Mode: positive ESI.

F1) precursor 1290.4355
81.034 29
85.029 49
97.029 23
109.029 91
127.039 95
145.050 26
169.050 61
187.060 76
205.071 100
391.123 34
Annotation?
Small ions: 145.050 C6H9O4+, 127.039 C6H7O3+, 109.029 C6H5O2+, 97.029 C5H5O2+, 85.029 C4H5O2+, 81.034 C5H5O+. Observed at 263 s.

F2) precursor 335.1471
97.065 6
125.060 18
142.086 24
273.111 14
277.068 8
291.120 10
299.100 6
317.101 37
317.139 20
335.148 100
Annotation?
Tentative composition C16H24NaO6+. This ion alone may not settle the call. Observed at 259 s.
Assigned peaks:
335.148 C16H24NaO6+ precursor
291.120 C14H20NaO5+ loss of C2H4O
277.068 C12H14NaO6+ loss of C4H10
273.111 C14H18NaO4+ loss of C2H6O2
125.060 C7H9O2+
97.065 C6H9O+

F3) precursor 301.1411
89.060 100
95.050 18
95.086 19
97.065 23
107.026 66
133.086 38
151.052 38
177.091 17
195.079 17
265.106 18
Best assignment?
Small ions: 97.065 C6H9O+, 95.086 C7H11+, 95.050 C6H7O+, 89.060 C4H9O2+. Commonly read as 89.060 (polyethylene glycol unit), though other structures fit. Observed at 263 s.

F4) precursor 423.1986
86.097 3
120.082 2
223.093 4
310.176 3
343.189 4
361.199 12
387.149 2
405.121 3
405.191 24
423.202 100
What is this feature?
Formula candidates: C21H26F3N4O2+ 0.14. Observed at 254 s.

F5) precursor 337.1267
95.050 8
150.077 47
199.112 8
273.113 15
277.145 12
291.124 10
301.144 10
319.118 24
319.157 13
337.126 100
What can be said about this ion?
Small ions: 150.077 C6H8N5+, 95.050 C6H7O+. Observed at 253 s.

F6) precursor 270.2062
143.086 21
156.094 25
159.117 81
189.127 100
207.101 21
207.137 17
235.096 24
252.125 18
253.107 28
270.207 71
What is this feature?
Tentative composition C15H28NO3+. Observed at 258 s.
Assigned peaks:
270.207 C15H28NO3+ precursor
207.137 C13H19O2+ loss of C2H9NO
189.127 C13H17O+ loss of C2H11NO2
159.117 C12H15+
156.094 C12H12+•
143.086 C11H11+

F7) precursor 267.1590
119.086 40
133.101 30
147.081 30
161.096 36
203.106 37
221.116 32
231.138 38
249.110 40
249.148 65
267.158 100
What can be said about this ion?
Likely formula C15H22O4 ([M+H]+, ion C15H23O4+). Observed at 260 s.
Assigned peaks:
267.158 C15H23O4+ precursor
249.148 C15H21O3+ loss of H2O
231.138 C15H19O2+ loss of 2 H2O
203.106 C13H15O2+ loss of C2H8O2
161.096 C11H13O+
147.081 C10H11O+
119.086 C9H11+
Ranked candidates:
CC1=COC2OC3(C)CCC4C(C)CCC1C24OO3 as [M+H]+: 0.31
Deoxyartemisinin, CC1CCC2C(C)C(=O)OC3OC4(C)CCC1C32O4 as [M+H]+: 0.05
Dihydroartemisinin, CC1CCC2C(C)C(O)OC3OC4(C)CCC1C32OO4 as [M+H-H2O]+: 0.05
CC1CC2(O)OOC(C)(C)C2=CC23OC2(C)CCC13 as [M+H]+: 0.04
CCC12CCC3C(C)CCC4CC(=O)OC(O1)C43O2 as [M+H]+: 0.04
not listed: 0.51

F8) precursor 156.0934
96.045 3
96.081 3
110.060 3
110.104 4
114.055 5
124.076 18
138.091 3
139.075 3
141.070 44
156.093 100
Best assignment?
Small ions: 141.070 C11H9+. Observed at 261 s.

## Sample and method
Source given for the study: environmental samples
Mass spectrometer: Q Exactive
Study design: Seawater dissolved organic matter from a California red tide event was profiled by LC-MS/MS in positive mode. Samples were acquired with standard data-dependent acquisition and with IODA-guided acquisition, across several sample types and sites with triplicate injections.
Material: seawater dissolved organic matter
Method: IODA acquisition, positive mode
Data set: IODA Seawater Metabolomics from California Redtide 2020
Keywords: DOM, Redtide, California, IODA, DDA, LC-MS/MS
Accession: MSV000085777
